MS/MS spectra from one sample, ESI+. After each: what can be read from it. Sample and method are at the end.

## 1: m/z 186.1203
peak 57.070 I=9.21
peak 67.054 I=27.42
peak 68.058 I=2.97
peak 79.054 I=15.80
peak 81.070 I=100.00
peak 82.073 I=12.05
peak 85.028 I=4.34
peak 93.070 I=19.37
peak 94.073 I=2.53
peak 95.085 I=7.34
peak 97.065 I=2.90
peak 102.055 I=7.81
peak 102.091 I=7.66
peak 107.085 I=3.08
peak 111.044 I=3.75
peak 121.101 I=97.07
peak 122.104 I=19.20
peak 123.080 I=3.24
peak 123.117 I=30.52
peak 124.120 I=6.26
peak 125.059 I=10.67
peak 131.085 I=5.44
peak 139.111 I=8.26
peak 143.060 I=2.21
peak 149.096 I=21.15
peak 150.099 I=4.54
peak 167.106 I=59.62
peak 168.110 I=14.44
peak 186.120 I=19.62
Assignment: Ion C10H17O3+, likely [M+H]+ of C10H16O3; structure open. The selected precursor is its M+1 isotope peak. Confidence 0.88. tR 336 s.

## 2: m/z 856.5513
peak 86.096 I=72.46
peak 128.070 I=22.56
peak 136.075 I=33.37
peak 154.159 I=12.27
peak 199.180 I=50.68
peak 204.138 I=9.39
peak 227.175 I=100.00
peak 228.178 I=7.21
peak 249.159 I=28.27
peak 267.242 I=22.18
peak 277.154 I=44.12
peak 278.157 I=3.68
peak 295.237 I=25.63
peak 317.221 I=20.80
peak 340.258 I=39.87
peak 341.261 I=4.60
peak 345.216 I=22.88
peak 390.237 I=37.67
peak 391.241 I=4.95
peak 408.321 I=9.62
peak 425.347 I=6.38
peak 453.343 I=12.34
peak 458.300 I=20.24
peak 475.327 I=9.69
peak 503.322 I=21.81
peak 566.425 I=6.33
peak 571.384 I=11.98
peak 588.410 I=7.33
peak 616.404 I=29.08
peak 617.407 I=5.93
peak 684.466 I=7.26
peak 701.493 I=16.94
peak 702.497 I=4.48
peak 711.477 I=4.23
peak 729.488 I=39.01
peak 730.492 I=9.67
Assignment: Low-mass fragments fit 154.159 C10H20N+, 136.075 C8H10NO+, 128.070 C6H10NO2+, 86.096 C5H12N+. No formula scored well. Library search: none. tR 339 s.

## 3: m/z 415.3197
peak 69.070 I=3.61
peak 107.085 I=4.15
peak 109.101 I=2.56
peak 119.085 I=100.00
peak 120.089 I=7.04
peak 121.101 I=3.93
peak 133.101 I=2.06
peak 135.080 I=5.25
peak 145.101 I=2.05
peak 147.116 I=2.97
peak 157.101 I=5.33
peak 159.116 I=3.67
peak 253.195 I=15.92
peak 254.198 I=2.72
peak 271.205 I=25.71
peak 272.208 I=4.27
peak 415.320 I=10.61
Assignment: Fragment formulas: 271.205 C19H27O+, 119.085 C9H11+. Tentatively diosgenin, CC1CCC2(OC1)OC1CC3C4CC=C5CC(O)CCC5(C)C4CCC3(C)C1C2C (C27H42O3, [M+H]+). Likely class: Prenol lipids. Confidence 0.62. tR 341 s.
Chance of each structure for C27H42O3 [M+H]+: diosgenin, CC1CCC2(OC1)OC1CC3C4CC=C5CC(O)CCC5(C)C4CCC3(C)C1C2C (62%); CC1CCC2(OC1)OC1CC3C4CC(O)C5CC=CCC5(C)C4CCC3(C)C1C2C (9%); CC1CCC2(OC1)OC1CC3C4CC=C5CC(O)CCC5(C)C4CCC3C1(C)C2C (6%); CC1CCC2(OC1)OC1C(O)C3C4CCC5CC=CCC5(C)C4CCC3(C)C1C2C (4%); none of these (19%)

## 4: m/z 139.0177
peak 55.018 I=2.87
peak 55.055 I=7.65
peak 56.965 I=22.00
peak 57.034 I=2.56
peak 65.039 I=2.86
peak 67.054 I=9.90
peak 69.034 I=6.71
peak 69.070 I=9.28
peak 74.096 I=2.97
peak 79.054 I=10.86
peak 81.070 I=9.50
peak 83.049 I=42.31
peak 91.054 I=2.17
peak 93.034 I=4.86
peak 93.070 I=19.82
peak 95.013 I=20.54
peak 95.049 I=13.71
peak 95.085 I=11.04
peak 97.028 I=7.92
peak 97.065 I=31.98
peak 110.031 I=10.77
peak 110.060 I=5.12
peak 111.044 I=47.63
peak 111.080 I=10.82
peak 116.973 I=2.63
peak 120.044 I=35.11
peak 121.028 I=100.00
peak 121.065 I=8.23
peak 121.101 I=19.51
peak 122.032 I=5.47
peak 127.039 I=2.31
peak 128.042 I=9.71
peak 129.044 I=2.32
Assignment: Low-mass fragments fit 55.055 C4H7+. No formula scored well. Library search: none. tR 352 s.

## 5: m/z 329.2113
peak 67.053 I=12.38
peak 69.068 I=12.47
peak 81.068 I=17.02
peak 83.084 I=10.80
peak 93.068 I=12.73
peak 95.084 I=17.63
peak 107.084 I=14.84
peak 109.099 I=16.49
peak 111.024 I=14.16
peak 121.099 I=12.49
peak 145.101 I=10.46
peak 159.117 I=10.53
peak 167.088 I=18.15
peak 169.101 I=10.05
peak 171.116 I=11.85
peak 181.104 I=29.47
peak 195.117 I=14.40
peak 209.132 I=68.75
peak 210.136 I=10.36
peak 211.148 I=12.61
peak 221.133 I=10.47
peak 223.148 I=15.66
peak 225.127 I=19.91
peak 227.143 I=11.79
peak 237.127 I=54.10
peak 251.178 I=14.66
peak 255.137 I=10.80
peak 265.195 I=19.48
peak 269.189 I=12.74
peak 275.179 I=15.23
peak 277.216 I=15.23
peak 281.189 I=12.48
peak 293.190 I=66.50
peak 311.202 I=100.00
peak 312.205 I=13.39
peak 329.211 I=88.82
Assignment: Mass differences fit H2O to 311.202, 2 H2O to 293.190, C2H4O2 to 269.189, CH2O2 + H2O to 265.195. Ion formula C21H29O3+; adduct and structure open. A better scan would help confirm this. tR 353 s.

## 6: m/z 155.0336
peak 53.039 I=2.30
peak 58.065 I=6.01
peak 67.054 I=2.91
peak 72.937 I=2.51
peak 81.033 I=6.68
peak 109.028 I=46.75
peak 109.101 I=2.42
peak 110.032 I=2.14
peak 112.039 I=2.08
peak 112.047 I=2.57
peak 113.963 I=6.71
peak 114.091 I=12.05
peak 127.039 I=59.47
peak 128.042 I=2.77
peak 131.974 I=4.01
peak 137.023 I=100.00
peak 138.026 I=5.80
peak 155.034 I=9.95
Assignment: Mass differences fit H2O to 137.023, CO to 127.039, CH2O2 to 109.028. Ion C7H7O4+, likely [M+H]+ of C7H6O4; structure open. Confidence 0.90. tR 354 s.

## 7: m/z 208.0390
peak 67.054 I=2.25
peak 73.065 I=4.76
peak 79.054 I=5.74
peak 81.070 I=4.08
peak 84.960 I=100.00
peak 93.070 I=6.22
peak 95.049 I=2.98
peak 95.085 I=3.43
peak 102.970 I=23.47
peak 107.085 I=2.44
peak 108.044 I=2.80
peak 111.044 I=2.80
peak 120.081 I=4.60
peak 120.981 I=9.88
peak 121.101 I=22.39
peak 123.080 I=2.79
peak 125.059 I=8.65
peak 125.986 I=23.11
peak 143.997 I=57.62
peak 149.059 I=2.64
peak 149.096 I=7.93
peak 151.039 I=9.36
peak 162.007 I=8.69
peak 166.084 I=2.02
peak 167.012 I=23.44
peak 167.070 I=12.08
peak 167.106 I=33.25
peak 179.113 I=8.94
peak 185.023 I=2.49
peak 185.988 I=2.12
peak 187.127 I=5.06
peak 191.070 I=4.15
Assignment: Reads as calcium adduct ion (CaC7H10N3O2+). Confidence 0.53. tR 354 s.

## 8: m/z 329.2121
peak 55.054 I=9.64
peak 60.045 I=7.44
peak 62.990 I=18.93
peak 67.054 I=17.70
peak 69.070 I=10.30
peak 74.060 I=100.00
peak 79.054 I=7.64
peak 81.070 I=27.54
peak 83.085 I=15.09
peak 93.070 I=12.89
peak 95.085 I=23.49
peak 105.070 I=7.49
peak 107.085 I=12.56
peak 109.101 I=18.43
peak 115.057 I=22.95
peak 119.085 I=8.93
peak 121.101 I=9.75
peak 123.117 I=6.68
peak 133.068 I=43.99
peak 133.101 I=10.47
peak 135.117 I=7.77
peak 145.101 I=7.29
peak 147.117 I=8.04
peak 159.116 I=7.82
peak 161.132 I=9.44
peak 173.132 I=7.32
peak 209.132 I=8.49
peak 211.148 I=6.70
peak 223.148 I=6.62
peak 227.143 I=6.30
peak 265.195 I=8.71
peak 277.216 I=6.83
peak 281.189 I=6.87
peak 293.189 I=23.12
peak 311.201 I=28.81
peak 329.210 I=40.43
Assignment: Mass differences fit H2O to 311.201. Best ion formula, uncertain: C21H29O3+. tR 364 s.

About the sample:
Source: Alternaria
Instrument: Q Exactive
Study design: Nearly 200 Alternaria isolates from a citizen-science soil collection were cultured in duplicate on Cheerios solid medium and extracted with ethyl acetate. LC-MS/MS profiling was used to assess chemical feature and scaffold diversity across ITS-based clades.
Material: fungal culture extract
Time: 3 weeks
Extract: ethyl acetate
Method: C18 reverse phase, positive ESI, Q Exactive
Dataset: Chemical and Genetic Fungal Diversity
